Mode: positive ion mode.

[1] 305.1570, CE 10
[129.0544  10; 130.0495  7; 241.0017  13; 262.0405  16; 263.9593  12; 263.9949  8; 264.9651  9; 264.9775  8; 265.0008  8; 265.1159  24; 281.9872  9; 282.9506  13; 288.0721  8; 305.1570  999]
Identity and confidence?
No confident formula. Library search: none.

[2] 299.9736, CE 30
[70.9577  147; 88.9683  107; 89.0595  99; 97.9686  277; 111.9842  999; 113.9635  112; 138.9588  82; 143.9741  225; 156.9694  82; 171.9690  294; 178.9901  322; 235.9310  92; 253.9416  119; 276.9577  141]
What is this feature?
Reads as inorganic or metal-containing ion.

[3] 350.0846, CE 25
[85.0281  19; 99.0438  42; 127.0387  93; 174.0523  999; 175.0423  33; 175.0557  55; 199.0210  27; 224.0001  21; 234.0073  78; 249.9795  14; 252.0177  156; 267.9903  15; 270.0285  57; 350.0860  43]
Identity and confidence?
Likely Acetaminophen glucuronide, CC(=O)Nc1ccc(OC2OC(C(=O)O)C(O)C(O)C2O)cc1 or a close isomer (C14H17NO8, [M+Na]+). Class: Organooxygen compounds.
Annotated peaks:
99.0438: C5H7O2+
127.0387: C6H7O3+
174.0523: C8H9NNaO2+ (loss of C6H8O6)
350.0860: C14H17NNaO8+ precursor
Ranked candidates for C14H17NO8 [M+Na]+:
Acetaminophen glucuronide, CC(=O)Nc1ccc(OC2OC(C(=O)O)C(O)C(O)C2O)cc1: 0.85
other: 0.15

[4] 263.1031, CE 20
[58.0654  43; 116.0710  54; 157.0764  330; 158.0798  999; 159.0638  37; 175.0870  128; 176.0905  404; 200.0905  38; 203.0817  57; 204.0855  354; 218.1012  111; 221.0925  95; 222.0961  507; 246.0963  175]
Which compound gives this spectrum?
By mass alone: 157.0764 C10H9N2+, 116.0710 C5H10NO2+. No confident formula. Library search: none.

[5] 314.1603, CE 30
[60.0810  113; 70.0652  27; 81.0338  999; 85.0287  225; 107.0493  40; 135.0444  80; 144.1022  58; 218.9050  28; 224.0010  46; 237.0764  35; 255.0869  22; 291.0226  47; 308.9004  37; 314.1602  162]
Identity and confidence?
C15H24NO6+; most likely C15H23NO6 as [M+H]+. No structure assigned. Class: Fatty Acyls.
Annotated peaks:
60.0810: C3H10N+
81.0338: C5H5O+
85.0287: C4H5O2+
107.0493: C7H7O+
135.0444: C8H7O2+ (loss of C7H17NO4)
144.1022: C7H14NO2+ (loss of C8H10O4)
314.1602: C15H24NO6+ precursor

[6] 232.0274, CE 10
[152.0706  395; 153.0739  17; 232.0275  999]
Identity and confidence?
C8H9NO5S, seen as [M+H]+; assigned to Paracetamol sulfate, CC(=O)Nc1ccc(OS(=O)(=O)O)cc1. Class: Organic sulfuric acids and derivatives.
Annotated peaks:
152.0706: C8H10NO2+ (piece *Oc1ccc(NC(C)=O)cc1)
232.0275: C8H10NO5S+ precursor
Ranked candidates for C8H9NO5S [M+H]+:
Paracetamol sulfate, CC(=O)Nc1ccc(OS(=O)(=O)O)cc1: 0.91
other: 0.09

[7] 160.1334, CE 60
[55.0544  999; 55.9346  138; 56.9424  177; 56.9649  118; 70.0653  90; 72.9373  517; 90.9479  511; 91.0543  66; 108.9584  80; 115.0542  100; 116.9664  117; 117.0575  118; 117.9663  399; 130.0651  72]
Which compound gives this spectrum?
Ion formula C8H18NO2+; adduct and structure open. Some main peaks are unassigned, so the spectrum may be mixed.

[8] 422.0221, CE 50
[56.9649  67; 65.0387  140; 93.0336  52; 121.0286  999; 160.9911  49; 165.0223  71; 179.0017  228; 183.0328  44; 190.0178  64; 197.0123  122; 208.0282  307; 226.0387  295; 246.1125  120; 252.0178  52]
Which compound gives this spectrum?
By mass alone: 93.0336 C6H5O+, 65.0387 C5H5+. No confident formula. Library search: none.

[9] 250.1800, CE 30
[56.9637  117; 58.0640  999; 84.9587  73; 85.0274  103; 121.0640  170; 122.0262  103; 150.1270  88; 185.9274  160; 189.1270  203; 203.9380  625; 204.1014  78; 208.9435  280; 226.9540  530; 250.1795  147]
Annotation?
Tentative composition C15H24NO2+. Some main peaks are unassigned, so the spectrum may be mixed.

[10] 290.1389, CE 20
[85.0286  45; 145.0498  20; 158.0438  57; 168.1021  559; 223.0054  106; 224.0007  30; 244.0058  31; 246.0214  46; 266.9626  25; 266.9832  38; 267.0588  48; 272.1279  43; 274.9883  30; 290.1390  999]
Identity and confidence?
Tentatively Norcocaine, COC(=O)C1C2CCC(CC1OC(=O)c1ccccc1)N2 (C16H19NO4, [M+H]+). Class: Benzene and substituted derivatives.
Annotated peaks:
85.0286: C4H5O2+
168.1021: C9H14NO2+ (loss of C7H6O2)
272.1279: C16H18NO3+ (loss of H2O)
290.1390: C16H20NO4+ precursor
Ranked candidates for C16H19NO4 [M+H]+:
Norcocaine, COC(=O)C1C2CCC(CC1OC(=O)c1ccccc1)N2: 0.56
Benzoylecgonine, CN1C2CCC1C(C(=O)O)C(OC(=O)c1ccccc1)C2: 0.33
other: 0.11

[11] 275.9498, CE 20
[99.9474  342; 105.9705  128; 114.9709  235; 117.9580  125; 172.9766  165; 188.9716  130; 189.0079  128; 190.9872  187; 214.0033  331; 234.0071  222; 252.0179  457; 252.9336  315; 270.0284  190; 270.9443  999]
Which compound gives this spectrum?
Reads as inorganic or metal-containing ion.

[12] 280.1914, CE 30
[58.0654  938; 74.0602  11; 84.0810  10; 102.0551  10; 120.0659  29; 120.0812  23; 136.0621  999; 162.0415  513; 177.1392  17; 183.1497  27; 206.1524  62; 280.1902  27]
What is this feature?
Tentative composition C16H26NO3+. This scan alone may not settle the call. Some main peaks are unassigned, so the spectrum may be mixed.

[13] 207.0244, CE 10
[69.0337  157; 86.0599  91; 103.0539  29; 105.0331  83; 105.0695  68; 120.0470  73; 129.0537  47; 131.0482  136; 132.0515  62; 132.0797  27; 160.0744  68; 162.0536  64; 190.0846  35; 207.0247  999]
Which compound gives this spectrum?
No confident formula. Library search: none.

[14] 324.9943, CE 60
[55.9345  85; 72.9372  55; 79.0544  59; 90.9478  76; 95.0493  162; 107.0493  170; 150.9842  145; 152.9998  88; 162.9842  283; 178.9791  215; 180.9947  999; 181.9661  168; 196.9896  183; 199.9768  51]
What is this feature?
By mass alone: 107.0493 C7H7O+, 95.0493 C6H7O+, 79.0544 C6H7+. No confident formula. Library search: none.

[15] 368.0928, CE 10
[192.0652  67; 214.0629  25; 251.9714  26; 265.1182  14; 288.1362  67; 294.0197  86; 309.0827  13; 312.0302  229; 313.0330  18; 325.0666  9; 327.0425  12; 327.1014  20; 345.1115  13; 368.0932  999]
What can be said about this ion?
Neutral losses: C4H8 to 312.0302, SO3 to 288.1362. No confident formula. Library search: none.

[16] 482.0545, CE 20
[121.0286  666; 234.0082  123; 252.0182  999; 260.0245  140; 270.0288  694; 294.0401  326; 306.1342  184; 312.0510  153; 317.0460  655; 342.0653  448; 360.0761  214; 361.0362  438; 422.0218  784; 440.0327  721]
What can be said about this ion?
Candidate ion formulas, none certain: C15H22N3O9P2S+ (88% of fragment height). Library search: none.

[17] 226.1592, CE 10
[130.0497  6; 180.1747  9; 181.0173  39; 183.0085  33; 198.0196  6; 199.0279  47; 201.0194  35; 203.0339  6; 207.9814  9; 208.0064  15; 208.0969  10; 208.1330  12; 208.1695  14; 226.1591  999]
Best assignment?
Ion formula C16H20N+; adduct and structure open. This scan alone may not settle the call.

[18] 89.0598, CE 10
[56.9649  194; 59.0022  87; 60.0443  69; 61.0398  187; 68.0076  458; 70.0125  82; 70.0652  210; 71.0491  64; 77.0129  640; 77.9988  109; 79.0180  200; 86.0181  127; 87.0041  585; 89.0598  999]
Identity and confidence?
Neutral losses: H2O to 71.0491. By mass alone: 71.0491 C4H7O+, 60.0443 C2H6NO+. No confident formula. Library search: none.

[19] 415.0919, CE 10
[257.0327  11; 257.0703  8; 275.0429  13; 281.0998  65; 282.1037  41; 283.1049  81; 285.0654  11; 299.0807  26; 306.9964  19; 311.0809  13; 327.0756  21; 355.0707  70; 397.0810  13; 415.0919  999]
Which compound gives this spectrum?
Neutral losses: H2O to 397.0810, C2H4O2 to 355.0707. No confident formula. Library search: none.

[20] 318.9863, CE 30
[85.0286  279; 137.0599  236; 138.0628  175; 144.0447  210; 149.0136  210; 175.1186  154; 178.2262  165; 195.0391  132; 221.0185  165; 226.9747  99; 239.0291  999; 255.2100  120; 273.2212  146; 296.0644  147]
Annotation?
Neutral losses: SO3 to 239.0291. By mass alone: 85.0286 C4H5O2+. No confident formula. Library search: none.

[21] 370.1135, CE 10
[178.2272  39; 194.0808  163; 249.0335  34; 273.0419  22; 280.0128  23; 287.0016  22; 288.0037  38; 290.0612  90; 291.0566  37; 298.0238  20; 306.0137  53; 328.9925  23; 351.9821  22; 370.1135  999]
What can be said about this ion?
Ion formula C16H20NO9+; adduct and structure open. This scan alone may not settle the call.

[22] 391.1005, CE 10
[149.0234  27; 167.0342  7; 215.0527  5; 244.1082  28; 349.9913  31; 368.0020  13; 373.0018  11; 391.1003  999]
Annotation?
Tentative composition C17H20NaO9+.
Annotated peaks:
149.0234: C8H5O3+
167.0342: C8H7O4+
215.0527: C7H12NaO6+ (loss of C10H8O3)
244.1082: C13H17NaO3+•
391.1003: C17H20NaO9+ precursor

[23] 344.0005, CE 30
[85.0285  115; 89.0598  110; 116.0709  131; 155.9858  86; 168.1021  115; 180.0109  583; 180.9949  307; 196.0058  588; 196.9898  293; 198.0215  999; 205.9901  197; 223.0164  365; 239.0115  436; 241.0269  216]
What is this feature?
Reads as iron adduct ion (FeC18H10NO3+).

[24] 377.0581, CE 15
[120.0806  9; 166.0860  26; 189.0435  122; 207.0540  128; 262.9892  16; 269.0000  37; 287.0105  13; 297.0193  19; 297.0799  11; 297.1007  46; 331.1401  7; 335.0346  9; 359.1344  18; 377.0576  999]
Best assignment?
Neutral losses: SO3 to 297.1007. By mass alone: 120.0806 C8H10N+. No confident formula. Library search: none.

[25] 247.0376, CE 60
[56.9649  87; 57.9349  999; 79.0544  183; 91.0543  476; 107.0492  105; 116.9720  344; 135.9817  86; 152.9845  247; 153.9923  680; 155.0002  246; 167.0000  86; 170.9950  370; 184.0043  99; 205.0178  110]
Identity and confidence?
By mass alone: 107.0492 C7H7O+, 91.0543 C7H7+, 79.0544 C6H7+. No confident formula. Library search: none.

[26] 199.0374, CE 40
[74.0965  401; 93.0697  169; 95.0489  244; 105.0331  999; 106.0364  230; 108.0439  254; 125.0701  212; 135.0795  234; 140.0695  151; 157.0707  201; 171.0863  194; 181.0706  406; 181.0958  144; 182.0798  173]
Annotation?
By mass alone: 95.0489 C6H7O+. No confident formula. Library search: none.

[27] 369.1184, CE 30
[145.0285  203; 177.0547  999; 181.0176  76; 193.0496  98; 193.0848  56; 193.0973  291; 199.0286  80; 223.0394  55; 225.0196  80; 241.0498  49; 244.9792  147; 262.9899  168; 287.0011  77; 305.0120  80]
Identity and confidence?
[M+H]+ of C17H20O9; a weak lead is 3-O-Feruloylquinic acid, COc1cc(C=CC(=O)OC2CC(O)(C(=O)O)CC(O)C2O)ccc1O or something close to it.
Annotated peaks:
145.0285: C9H5O2+
177.0547: C10H9O3+ (loss of C7H12O6)
193.0496: C10H9O4+ (loss of C7H12O5)
241.0498: C14H9O4+ (loss of C3H12O5)
Ranked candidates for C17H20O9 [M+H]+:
3-O-Feruloylquinic acid, COc1cc(C=CC(=O)OC2CC(O)(C(=O)O)CC(O)C2O)ccc1O: 0.32
Methyl chlorogenate, COC(=O)C1(O)CC(O)C(O)C(OC(=O)C=Cc2ccc(O)c(O)c2)C1: 0.14
other: 0.54

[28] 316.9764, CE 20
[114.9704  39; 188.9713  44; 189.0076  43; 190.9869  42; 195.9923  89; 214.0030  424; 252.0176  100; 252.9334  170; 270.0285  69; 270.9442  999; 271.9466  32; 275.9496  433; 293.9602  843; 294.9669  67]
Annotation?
Reads as inorganic or metal-containing ion.

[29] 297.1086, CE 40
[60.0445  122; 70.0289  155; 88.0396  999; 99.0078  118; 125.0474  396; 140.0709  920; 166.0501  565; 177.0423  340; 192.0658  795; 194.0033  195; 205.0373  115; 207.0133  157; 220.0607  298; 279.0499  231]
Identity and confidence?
C13H17N2O6+; most likely C13H16N2O6 as [M+H]+. No structure assigned. Class: Carboxylic acids and derivatives.
Annotated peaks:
60.0445: C2H6NO+
70.0289: C3H4NO+
88.0396: C3H6NO2+
99.0078: C4H3O3+ (loss of C9H14N2O3)
125.0474: C6H7NO2+•
140.0709: C7H10NO2+ (loss of C6H7NO4)
166.0501: C8H8NO3+ (loss of C5H9NO3)
177.0423: C9H7NO3+•
192.0658: C10H10NO3+ (loss of C3H7NO3)
205.0373: C10H7NO4+•
220.0607: C11H10NO4+ (loss of C2H7NO2)

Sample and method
Study organism: Homo sapiens
Project: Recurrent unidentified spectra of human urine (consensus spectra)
